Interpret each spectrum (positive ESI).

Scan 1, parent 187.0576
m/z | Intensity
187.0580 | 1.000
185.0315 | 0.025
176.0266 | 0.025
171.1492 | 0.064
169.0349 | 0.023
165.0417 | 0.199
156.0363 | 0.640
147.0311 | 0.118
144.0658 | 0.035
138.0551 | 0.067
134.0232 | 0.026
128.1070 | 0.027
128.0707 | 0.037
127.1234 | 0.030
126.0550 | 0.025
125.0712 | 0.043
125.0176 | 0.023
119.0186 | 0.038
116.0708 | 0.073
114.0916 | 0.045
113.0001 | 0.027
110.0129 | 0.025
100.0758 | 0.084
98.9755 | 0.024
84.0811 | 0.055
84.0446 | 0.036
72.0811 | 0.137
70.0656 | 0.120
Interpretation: By mass alone: 84.0446 C4H6NO+. No formula scored well. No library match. RT 0.3 min.

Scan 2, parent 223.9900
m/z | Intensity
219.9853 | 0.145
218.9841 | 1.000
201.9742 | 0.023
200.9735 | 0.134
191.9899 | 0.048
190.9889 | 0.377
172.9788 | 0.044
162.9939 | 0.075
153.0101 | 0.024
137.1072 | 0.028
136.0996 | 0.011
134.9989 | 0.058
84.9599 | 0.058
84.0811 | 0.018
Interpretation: Likely metal adduct ion. Confidence 0.58. RT 0.2 min.

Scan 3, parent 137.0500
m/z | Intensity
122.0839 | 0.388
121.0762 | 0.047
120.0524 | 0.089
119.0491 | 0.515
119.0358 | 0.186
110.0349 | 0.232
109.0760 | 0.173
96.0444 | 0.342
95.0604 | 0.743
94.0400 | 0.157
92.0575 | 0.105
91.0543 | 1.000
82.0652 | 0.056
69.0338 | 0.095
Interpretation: No formula scored well. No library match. RT 0.3 min.

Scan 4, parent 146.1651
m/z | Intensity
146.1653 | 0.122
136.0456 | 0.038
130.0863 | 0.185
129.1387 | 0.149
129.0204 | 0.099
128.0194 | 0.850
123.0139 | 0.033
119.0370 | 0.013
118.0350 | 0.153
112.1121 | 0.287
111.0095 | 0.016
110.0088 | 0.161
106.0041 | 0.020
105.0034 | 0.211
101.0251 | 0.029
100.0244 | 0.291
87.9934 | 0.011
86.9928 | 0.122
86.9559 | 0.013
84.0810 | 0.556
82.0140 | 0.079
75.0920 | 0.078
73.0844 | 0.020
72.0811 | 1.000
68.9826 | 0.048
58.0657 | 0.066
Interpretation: [M+H]+ of C7H19N3, probably spermidine, NCCCCNCCCN. Some main peaks are unassigned, so the spectrum may be mixed. RT 0.2 min.

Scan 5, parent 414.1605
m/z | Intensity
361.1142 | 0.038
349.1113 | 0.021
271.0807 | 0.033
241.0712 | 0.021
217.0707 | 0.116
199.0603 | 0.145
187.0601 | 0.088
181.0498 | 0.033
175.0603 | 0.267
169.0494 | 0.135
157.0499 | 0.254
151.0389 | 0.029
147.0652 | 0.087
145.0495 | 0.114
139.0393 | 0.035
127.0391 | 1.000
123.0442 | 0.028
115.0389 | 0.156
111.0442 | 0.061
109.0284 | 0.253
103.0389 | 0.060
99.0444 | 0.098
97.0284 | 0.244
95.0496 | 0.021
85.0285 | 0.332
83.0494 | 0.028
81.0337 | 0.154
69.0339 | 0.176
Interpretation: Ion C15H28NO12+, likely [M+NH4]+ of C15H24O12; structure open. Confidence 0.81. RT 0.4 min.
Annotated peaks: m/z 217.0707 C9H13O6+ (C6H15NO6 lost) | m/z 199.0603 C9H11O5+ | m/z 187.0601 C8H11O5+ | m/z 175.0603 C7H11O5+ | m/z 169.0494 C8H9O4+ | m/z 157.0499 C7H9O4+ | m/z 147.0652 C6H11O4+ | m/z 145.0495 C6H9O4+ | m/z 127.0391 C6H7O3+ | m/z 115.0389 C5H7O3+ | m/z 111.0442 C6H7O2+ | m/z 109.0284 C6H5O2+ | m/z 103.0389 C4H7O3+ | m/z 99.0444 C5H7O2+ | m/z 97.0284 C5H5O2+ | m/z 85.0285 C4H5O2+ | m/z 81.0337 C5H5O+ | m/z 69.0339 C4H5O+

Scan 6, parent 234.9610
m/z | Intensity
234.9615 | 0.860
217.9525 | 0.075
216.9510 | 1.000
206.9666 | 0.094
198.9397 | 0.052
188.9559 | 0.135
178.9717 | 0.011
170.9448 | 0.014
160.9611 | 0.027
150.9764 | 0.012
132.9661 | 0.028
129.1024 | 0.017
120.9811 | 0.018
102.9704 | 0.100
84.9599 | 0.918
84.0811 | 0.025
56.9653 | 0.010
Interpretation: Likely inorganic or metal-containing ion. Confidence 0.80. RT 0.2 min.

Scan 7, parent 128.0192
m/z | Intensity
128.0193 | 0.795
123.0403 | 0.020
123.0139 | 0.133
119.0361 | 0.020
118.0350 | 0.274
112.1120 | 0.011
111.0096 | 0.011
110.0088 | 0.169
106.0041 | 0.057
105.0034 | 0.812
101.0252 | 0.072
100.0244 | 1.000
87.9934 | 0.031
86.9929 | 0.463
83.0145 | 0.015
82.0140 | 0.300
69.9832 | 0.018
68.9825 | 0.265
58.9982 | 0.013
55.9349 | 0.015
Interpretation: Probably not a sample metabolite as such: magnesium adduct ion, MgC3H6NO3+. Confidence 0.73. RT 0.2 min.

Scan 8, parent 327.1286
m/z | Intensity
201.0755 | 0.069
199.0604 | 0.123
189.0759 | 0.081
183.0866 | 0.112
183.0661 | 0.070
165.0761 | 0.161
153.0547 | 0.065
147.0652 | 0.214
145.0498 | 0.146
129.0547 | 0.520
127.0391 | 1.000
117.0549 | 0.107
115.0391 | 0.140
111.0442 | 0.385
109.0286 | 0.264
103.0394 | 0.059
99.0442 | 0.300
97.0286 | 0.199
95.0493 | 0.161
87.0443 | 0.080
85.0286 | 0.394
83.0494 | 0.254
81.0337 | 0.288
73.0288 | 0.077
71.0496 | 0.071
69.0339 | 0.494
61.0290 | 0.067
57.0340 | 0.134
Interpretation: Ion formula C12H23O10+; adduct and structure open. Class: Fatty Acyls. Confidence 1.00. RT 0.3 min.
Annotated peaks: m/z 201.0755 C9H13O5+ (C3H10O5 lost) | m/z 199.0604 C9H11O5+ (C3H12O5 lost) | m/z 189.0759 C8H13O5+ (C4H10O5 lost) | m/z 183.0866 C6H15O6+ (C6H8O4 lost) | m/z 183.0661 C9H11O4+ (C3H12O6 lost) | m/z 165.0761 C6H13O5+ (C6H10O5 lost) | m/z 153.0547 C8H9O3+ (C4H14O7 lost) | m/z 147.0652 C6H11O4+ (C6H12O6 lost) | m/z 145.0498 C6H9O4+ (C6H14O6 lost) | m/z 129.0547 C6H9O3+ (C6H14O7 lost) | m/z 127.0391 C6H7O3+ | m/z 117.0549 C5H9O3+ | m/z 115.0391 C5H7O3+ | m/z 111.0442 C6H7O2+ | m/z 109.0286 C6H5O2+ | m/z 103.0394 C4H7O3+ | m/z 99.0442 C5H7O2+ | m/z 97.0286 C5H5O2+ | m/z 95.0493 C6H7O+ | m/z 87.0443 C4H7O2+ | m/z 85.0286 C4H5O2+ | m/z 83.0494 C5H7O+ | m/z 81.0337 C5H5O+ | m/z 73.0288 C3H5O2+ | m/z 71.0496 C4H7O+ | m/z 69.0339 C4H5O+ | m/z 61.0290 C2H5O2+ | m/z 57.0340 C3H5O+
Chance of each structure for C12H24O11 [M+H-H2O]+: maltitol, OCC(O)C(O)C(OC1OC(CO)C(O)C(O)C1O)C(O)CO, p=0.28 | alpha-Galf-(1->2)-Gal-OH, OCC(O)C(O)C(O)C(CO)OC1OC(C(O)CO)C(O)C1O, p=0.03 | something else, p=0.69

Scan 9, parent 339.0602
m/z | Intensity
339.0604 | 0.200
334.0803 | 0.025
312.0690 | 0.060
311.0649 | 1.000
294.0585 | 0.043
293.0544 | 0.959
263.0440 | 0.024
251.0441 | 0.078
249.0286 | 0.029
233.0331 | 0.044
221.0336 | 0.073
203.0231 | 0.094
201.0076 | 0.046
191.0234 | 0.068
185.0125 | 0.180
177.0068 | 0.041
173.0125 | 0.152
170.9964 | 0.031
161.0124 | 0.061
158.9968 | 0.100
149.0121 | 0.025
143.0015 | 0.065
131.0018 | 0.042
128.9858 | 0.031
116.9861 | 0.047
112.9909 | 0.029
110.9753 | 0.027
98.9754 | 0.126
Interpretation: Likely metal adduct ion. Confidence 0.72. RT 0.3 min.

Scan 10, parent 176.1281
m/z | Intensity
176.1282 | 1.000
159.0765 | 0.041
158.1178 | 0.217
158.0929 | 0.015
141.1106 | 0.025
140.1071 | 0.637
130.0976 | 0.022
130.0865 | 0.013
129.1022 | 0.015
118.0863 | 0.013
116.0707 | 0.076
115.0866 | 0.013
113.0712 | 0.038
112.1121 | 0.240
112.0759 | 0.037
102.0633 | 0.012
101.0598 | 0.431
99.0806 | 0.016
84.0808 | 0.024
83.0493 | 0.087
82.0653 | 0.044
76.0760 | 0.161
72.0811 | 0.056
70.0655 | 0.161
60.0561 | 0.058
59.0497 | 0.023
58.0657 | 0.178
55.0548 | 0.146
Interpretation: Tentatively 5-(2-hydroxypropylamino)pentanoic acid, CC(O)CNCCCCC(=O)O (C8H17NO3, [M+H]+). Confidence 0.65. RT 0.3 min.
Annotated peaks: m/z 176.1282 C8H18NO3+ precursor | m/z 158.1178 C8H16NO2+ (H2O lost) | m/z 140.1071 C8H14NO+ (2 H2O lost) | m/z 116.0707 C5H10NO2+ (C3H8O lost) | m/z 112.1121 C7H14N+ (CH2O2 + H2O lost) | m/z 112.0759 C6H10NO+ (C2H8O2 lost) | m/z 101.0598 C5H9O2+ (C3H9NO lost) | m/z 83.0493 C5H7O+ (C3H11NO2 lost) | m/z 82.0653 C5H8N+ (C3H10O3 lost) | m/z 76.0760 C3H10NO+ (C5H8O2 lost) | m/z 72.0811 C4H10N+ (C4H8O3 lost) | m/z 70.0655 C4H8N+ (C4H10O3 lost) | m/z 58.0657 C3H8N+ (C5H10O3 lost) | m/z 55.0548 C4H7+ (C4H11NO3 lost)
Chance of each structure for C8H17NO3 [M+H]+: 5-(2-hydroxypropylamino)pentanoic acid, CC(O)CNCCCCC(=O)O, p=0.65 | something else, p=0.35

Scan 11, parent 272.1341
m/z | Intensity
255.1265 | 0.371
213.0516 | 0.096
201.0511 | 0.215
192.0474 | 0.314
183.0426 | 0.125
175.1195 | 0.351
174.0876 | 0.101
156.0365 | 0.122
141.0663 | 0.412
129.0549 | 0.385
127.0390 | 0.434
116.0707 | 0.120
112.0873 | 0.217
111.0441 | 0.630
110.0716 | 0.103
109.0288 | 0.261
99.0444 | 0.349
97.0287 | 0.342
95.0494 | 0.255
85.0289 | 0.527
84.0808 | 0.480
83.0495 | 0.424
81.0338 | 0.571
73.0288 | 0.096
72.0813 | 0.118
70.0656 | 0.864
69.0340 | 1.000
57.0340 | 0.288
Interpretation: Ion formula probably C9H22NO8+. Confidence 0.78. RT 0.3 min.
Annotated peaks: m/z 129.0549 C6H9O3+ (C3H13NO5 lost) | m/z 127.0390 C6H7O3+ (C3H15NO5 lost) | m/z 111.0441 C6H7O2+ (C3H15NO6 lost) | m/z 109.0288 C6H5O2+ (C3H17NO6 lost) | m/z 99.0444 C5H7O2+ (C4H15NO6 lost) | m/z 97.0287 C5H5O2+ (C4H17NO6 lost) | m/z 95.0494 C6H7O+ (C3H15NO7 lost) | m/z 85.0289 C4H5O2+ (C5H17NO6 lost) | m/z 83.0495 C5H7O+ (C4H15NO7 lost) | m/z 81.0338 C5H5O+ (C4H17NO7 lost) | m/z 73.0288 C3H5O2+ (C6H17NO6 lost) | m/z 69.0340 C4H5O+ | m/z 57.0340 C3H5O+

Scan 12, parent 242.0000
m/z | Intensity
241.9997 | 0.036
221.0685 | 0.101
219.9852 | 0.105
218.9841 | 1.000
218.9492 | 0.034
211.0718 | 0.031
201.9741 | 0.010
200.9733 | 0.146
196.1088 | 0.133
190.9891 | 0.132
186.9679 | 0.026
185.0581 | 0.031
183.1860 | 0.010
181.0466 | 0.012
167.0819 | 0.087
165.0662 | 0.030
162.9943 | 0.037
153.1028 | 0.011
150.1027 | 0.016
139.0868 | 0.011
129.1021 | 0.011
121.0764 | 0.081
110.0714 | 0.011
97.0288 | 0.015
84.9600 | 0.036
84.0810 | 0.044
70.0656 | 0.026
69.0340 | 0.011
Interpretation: Likely inorganic or metal-containing ion. A better scan would help confirm this. Confidence 0.78. RT 0.2 min.

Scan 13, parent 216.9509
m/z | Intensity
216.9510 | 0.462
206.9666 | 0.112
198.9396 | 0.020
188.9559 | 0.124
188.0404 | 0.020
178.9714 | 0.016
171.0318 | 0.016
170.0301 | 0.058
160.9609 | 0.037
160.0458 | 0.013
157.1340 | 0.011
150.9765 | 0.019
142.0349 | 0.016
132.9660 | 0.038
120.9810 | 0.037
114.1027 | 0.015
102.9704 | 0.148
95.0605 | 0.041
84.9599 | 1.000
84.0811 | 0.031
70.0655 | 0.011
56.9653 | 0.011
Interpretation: Likely inorganic or metal-containing ion. Confidence 0.80. RT 0.2 min.

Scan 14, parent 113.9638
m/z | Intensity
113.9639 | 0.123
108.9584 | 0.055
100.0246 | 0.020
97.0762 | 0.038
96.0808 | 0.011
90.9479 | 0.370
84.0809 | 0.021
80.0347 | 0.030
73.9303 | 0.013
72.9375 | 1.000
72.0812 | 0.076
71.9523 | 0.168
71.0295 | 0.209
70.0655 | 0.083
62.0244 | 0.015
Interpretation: Probably not a sample metabolite as such: iron adduct ion, FeC2H4NO+. Confidence 0.97. RT 0.2 min.

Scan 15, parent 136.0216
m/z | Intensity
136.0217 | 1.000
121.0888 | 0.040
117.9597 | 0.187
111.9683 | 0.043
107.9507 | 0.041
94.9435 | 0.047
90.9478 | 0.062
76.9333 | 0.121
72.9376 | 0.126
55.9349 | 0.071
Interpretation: Likely inorganic or metal-containing ion. Confidence 0.80. RT 0.2 min.

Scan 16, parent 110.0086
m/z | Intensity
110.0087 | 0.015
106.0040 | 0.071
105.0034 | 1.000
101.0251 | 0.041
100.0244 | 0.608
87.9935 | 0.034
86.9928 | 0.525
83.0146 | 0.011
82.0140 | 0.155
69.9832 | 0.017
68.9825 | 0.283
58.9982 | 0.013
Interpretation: Probably not a sample metabolite as such: magnesium adduct ion, MgC3H4NO2+. Confidence 0.96. RT 0.2 min.

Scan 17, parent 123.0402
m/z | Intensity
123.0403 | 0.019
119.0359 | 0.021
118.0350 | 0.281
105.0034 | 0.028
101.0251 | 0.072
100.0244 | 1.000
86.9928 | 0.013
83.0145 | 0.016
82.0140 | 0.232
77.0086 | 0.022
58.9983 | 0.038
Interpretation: Probably not a sample metabolite as such: magnesium adduct ion, MgC4H7N2O+. Confidence 0.89. RT 0.2 min.

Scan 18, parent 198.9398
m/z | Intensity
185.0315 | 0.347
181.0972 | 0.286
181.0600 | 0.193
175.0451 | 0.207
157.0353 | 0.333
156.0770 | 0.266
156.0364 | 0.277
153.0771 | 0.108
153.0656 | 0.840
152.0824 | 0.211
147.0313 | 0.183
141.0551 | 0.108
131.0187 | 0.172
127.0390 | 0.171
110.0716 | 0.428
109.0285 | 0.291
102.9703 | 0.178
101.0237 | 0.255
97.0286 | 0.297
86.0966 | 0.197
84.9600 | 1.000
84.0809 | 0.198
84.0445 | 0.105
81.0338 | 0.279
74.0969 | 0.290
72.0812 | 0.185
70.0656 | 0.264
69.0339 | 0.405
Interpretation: Likely inorganic or metal-containing ion. A better scan would help confirm this. Confidence 0.78. RT 0.3 min.

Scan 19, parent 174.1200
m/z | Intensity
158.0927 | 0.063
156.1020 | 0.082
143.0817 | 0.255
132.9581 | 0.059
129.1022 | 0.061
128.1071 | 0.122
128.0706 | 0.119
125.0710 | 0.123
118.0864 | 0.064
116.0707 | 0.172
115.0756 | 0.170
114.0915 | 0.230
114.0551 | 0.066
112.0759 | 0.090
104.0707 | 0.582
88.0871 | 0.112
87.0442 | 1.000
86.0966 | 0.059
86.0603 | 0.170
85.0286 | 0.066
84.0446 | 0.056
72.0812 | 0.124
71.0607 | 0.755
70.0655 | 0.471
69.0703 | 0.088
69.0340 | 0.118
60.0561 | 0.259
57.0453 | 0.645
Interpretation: No formula scored well. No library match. RT 0.4 min.

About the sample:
Source: Rattus norvegicus
Acquired on: Q Exactive
Preparation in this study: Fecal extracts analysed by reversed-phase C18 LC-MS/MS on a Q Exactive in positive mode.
Material: feces
Treatment: prebiotic diet
Setting: normal light-dark cycle
Dataset: ONR Primary - Rat - fecal
Tags: ONR, Stool, metabolomics, sleep, GNPS
MassIVE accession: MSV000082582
